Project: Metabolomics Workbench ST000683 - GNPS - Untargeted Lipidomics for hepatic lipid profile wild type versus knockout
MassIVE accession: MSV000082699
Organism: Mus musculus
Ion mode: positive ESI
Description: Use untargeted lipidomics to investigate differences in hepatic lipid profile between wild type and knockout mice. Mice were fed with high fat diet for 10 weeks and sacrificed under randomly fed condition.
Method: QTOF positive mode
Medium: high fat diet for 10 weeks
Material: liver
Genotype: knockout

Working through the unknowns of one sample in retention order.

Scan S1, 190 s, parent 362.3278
strong (>30%): 327.2894 [C20H39O3+ (loss of H2O + NH3)] 345.2998 [C20H41O4+ (loss of NH3)]
medium (5-30%): 253.2525 [C17H33O+ (loss of C3H11NO3)] 271.2622 [C17H35O2+ (loss of C3H9NO2)] 362.3271 [C20H44NO4+ (precursor)]
weak (<5%): 57.0725 71.0873 85.1022 95.0861 109.1020
Interpretation: Probably MG 17:0, C20H40O4, as [M+NH4]+. Confidence 0.83.

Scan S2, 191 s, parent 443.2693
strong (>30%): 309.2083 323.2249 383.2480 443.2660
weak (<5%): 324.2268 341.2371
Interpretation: Candidate ion formulas, none certain: C29H35N2O2+ (score 0.31, explains 93%); C21H39N4O4S+ (score 0.08, explains 100%). Losses from the precursor: C2H4O2 to 383.2480.

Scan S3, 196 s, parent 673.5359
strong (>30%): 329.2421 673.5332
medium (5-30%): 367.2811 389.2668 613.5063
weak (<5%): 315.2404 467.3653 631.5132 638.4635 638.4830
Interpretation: Candidate ion formulas, none certain: C37H73N2O8+ (score 0.11, explains 81%).

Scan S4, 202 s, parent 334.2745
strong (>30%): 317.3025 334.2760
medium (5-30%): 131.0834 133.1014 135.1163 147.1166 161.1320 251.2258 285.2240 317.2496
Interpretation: Composition C21H36NO2+; not identified further.

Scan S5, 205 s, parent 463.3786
strong (>30%): 445.3654 [C29H49O3+ (loss of H2O)] 463.3772 [C29H51O4+ (precursor)]
medium (5-30%): 139.0759 [C8H11O2+] 177.0908 [C11H13O2+] 399.3556 403.3577 [C27H47O2+ (loss of C2H4O2)] 427.3629
weak (<5%): 151.0797 307.2950 417.3713 [C28H49O2+ (loss of CH2O2)]
Interpretation: C29H51O4+; most likely C29H50O4 as [M+H]+. No structure assigned. Confidence 0.86.
Ranked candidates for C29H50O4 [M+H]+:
- CC1=C(C)C(=O)C2(CCC(C)(O)CCCC(C)CCCC(C)CCCC(C)C)OC2(C)C1=O, p=12%
- Alpha-Tocospiro A, CC(=O)C1(O)C(C)=C(C)C(=O)C12CCC(C)(CCCC(C)CCCC(C)CCCC(C)C)O2, p=11%
- CC1=C(CCC(C)(O)CCCC(C)CCCC(C)CCCC(C)C)C(=O)C2(C)OC2(C)C1=O, p=11%
- CC(=O)C12OC(C)(CCCC(C)CCCC(C)CCCC(C)C)CCC1(O)C(=O)C(C)=C2C, p=5%
- CC1=C2CCC(C)(CCCC(C)CCCC(C)CCCC(C)C)OC23OC3(C)C(C)(O)C1=O, p=3%
- none of these, p=58%

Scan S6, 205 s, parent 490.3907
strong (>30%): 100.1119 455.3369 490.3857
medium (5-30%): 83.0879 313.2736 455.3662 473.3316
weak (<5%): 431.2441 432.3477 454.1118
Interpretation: Best ion formula, uncertain: C30H52NO4+. This scan alone may not settle the call.

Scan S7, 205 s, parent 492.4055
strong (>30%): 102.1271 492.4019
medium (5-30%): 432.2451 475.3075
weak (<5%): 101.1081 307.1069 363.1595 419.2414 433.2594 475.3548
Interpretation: Best ion formula, uncertain: C30H54NO4+. This scan alone may not settle the call. Confidence 0.80.

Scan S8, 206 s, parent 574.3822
strong (>30%): 149.0224 [C8H5O3+] 279.1580 515.3120 [C25H49NaO7P+ (loss of C3H9N)] 574.3813 [C28H58NNaO7P+ (precursor)]
medium (5-30%): 205.0842
weak (<5%): 296.1836 296.1990 369.3341 [C23H45O3+] 514.2459 572.5753
Interpretation: C28H58NNaO7P+; most likely C28H58NO7P as [M+Na]+. No structure assigned. Likely class: Glycerophospholipids. Confidence 0.77.

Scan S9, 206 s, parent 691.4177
strong (>30%): 301.1400 [C16H22NaO4+] 413.2663 691.4133 [C40H60NaO8+ (precursor)]
Interpretation: Best ion formula, uncertain: C40H60NaO8+. Confidence 0.90.

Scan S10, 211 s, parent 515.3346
strong (>30%): 471.3453 [C28H48NaO4+ (loss of CO2)] 515.3321 [C29H48NaO6+ (precursor)]
medium (5-30%): 453.3357 [C28H46NaO3+ (loss of CH2O3)]
weak (<5%): 125.1076 229.1225 231.0979 [C12H16NaO3+] 354.3459 455.3087 480.3738 498.3933
Interpretation: Best ion formula, uncertain: C29H48NaO6+. Confidence 0.68.
Ranked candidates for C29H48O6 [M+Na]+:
- CCC(O)C(C)C1OC1CC(C)C=CC=C(C)C1OC(=O)CC(O)CCC(C)(O)C(C)C=CC1C, p=10%
- none of these, p=90%

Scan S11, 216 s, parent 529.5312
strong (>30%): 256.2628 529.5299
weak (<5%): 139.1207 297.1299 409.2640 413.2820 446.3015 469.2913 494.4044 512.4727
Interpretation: Candidate ion formulas, none certain: C32H69N2O3+ (score 0.44, explains 51%).

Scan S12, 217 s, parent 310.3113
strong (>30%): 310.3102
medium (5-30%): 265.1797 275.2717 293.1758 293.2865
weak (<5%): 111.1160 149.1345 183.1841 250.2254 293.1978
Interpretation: Best ion formula, uncertain: C20H40NO+.

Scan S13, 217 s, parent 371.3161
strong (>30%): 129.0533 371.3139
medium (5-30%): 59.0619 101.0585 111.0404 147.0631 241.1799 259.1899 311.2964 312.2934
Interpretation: Best ion formula, uncertain: C22H43O4+. This ion alone may not settle the call.

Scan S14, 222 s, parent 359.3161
strong (>30%): 301.1409 341.3037 [C21H41O3+ (loss of H2O)]
medium (5-30%): 85.1047 123.1191 249.2596 256.9613 267.2706 299.3193 342.0843 342.0990
Interpretation: Tentatively the lipid MG 18:0 (C21H42O4, [M+H]+). This scan alone may not settle the call. Confidence 0.67.

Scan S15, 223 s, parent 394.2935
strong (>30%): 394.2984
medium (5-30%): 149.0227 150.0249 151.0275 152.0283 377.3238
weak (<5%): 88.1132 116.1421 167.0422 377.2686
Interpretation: Losses from the precursor: NH3 to 377.2686.

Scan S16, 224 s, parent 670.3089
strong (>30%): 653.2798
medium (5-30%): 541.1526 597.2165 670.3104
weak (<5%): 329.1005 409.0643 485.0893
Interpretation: Candidate ion formulas, none certain: C32H48NO14+ (score 0.35, explains 94%). Losses from the precursor: NH3 to 653.2798.

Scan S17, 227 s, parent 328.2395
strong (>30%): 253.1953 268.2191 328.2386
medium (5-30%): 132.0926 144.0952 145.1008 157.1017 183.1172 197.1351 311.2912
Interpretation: Losses from the precursor: C2H4O2 to 268.2191. By mass alone: 157.1017 C12H13+, 145.1008 C11H13+.

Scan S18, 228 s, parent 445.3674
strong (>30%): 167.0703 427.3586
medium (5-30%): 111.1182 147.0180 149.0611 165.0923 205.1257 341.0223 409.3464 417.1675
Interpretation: Composition C29H49O3+; not identified further. This scan alone may not settle the call.

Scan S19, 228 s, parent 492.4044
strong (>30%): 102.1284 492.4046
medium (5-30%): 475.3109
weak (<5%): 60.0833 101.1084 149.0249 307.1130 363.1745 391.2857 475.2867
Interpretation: Best ion formula, uncertain: C30H54NO4+. This scan alone may not settle the call. Confidence 0.79.

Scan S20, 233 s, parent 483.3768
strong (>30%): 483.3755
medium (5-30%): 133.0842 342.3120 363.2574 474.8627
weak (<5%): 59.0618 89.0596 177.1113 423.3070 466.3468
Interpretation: By mass alone: 89.0596 C4H9O2+.

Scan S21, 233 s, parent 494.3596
strong (>30%): 494.3591 [C25H53NO6P+ (precursor)]
medium (5-30%): 322.3465 [C22H44N+ (loss of C3H9O6P)] 340.3564 [C22H46NO+ (loss of C3H7O5P)] 476.3459
weak (<5%): 88.1127 [C5H14N+] 102.1284 [C6H16N+] 103.1299 420.3289 459.3645 476.2311
Interpretation: Probably LPE O-20:1, C25H52NO6P, as [M+H]+. This scan alone may not settle the call. Confidence 0.81.

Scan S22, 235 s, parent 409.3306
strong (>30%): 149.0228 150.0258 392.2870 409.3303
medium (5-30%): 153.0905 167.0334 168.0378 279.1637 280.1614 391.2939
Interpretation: Best ion formula, uncertain: C25H45O4+. This ion alone may not settle the call.

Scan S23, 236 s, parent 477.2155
strong (>30%): 229.0023 [C5H11O6P2+] 435.1695 [C19H33O7P2+ (loss of C3H6)] 477.2160 [C22H39O7P2+ (precursor)]
medium (5-30%): 117.0098 165.0291 183.0409 379.1077 [C15H25O7P2+ (loss of C7H14)] 417.1601 [C19H31O6P2+ (loss of C3H8O)]
weak (<5%): 147.0207 271.0479 [C8H17O6P2+]
Interpretation: Best ion formula, uncertain: C22H39O7P2+. Likely class: Benzene and substituted derivatives. Confidence 0.74.

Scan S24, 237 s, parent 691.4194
strong (>30%): 301.1408 [C16H22NaO4+] 413.2662 691.4155 [C40H60NaO8+ (precursor)]
weak (<5%): 576.5016
Interpretation: Best ion formula, uncertain: C40H60NaO8+. This scan alone may not settle the call. Confidence 0.80.

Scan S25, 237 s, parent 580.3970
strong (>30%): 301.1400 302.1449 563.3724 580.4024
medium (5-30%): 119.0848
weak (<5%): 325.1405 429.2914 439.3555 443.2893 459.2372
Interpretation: Candidate ion formulas, none certain: C29H59NO8P+ (score 0.58, explains 80%). Assuming C29H59NO8P+: main product ions: 563.3724 C29H56O8P+, 301.1400 C11H26O7P+, 119.0848 C9H11+. Losses from the precursor: NH3 to 563.3724.

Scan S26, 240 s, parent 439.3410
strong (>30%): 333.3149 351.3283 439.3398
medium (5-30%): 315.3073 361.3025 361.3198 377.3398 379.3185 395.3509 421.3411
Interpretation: Composition C26H47O5+; not identified further. This ion alone may not settle the call.

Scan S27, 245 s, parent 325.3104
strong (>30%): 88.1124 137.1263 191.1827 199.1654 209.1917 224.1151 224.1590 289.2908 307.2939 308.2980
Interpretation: Losses from the precursor: 2 H2O to 289.2908. By mass alone: 88.1124 C5H14N+.

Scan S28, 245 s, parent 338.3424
strong (>30%): 338.3420 [C22H44NO+ (precursor)]
medium (5-30%): 59.0624 303.3057 [C22H39+ (loss of H2O + NH3)] 321.3147 [C22H41O+ (loss of NH3)]
weak (<5%): 69.0722 83.0864 [C6H11+] 97.1011 [C7H13+] 135.1169 [C10H15+] 149.1305 256.2626 [C16H34NO+ (loss of C6H10)]
Interpretation: Probably FA 22:1 amide, C22H43NO, as [M+H]+. Confidence 0.84.

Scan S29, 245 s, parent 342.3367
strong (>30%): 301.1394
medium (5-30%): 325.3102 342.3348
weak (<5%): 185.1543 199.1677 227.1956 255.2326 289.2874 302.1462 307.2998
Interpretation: Best ion formula, uncertain: C21H44NO2+. The call may need more than this one scan. Some main peaks are unassigned, so the spectrum may be mixed.

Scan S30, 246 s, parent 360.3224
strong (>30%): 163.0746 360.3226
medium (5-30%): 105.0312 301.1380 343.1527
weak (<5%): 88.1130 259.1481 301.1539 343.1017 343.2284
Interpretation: Composition C22H43NNaO+; not identified further. This ion alone may not settle the call.

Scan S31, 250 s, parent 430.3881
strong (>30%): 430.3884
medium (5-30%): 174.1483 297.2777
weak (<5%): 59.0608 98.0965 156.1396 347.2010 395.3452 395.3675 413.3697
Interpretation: Candidate ion formulas, none certain: C25H52NO4+ (score 0.66, explains 43%). Assuming C25H52NO4+: peaks explained: 297.2777 C19H37O2+, 174.1483 C9H20NO2+.

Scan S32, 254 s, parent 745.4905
strong (>30%): 219.1740 [C15H23O+] 745.4894 [C44H65N4O6+ (precursor)]
medium (5-30%): 728.4649 [C44H62N3O6+ (loss of NH3)]
weak (<5%): 163.1103 203.1433 672.4030
Interpretation: [M+NH4]+ of C44H61N3O6; best candidate, uncertain: CC(C)(C)c1cc(Cn2c(=O)n(Cc3cc(C(C)(C)C)c(O)c(C(C)(C)C)c3)c(=O)n(Cc3cc(C(C)(C)C)c(O)c(C(C)(C)C)c3)c2=O)ccc1O. Likely class: Benzene and substituted derivatives. Confidence 0.67.
Ranked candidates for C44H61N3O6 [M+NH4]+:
- CC(C)(C)c1cc(Cn2c(=O)n(Cc3cc(C(C)(C)C)c(O)c(C(C)(C)C)c3)c(=O)n(Cc3cc(C(C)(C)C)c(O)c(C(C)(C)C)c3)c2=O)ccc1O, p=67%
- none of these, p=33%

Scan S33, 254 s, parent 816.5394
strong (>30%): 816.5409 [C43H79NO11P+ (precursor)]
medium (5-30%): 615.4618 675.5167 [C41H71O7+ (loss of C2H8NO4P)] 756.4752
weak (<5%): 184.0732 277.1798 [C17H25O3+] 339.2881 351.2152 633.4708 [C38H65O7+ (loss of C5H14NO4P)] 798.5375
Interpretation: Best ion formula, uncertain: C43H79NO11P+. Confidence 0.64.

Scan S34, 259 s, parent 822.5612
strong (>30%): 804.5512 [C46H79NO8P+ (loss of H2O)] 822.5624 [C46H81NO9P+ (precursor)]
medium (5-30%): 184.0722 [C5H15NO4P+]
weak (<5%): 819.9305
Interpretation: C46H81NO9P+; most likely C46H80NO9P as [M+H]+. No structure assigned. Likely class: Glycerophospholipids. This scan alone may not settle the call. Confidence 0.80.
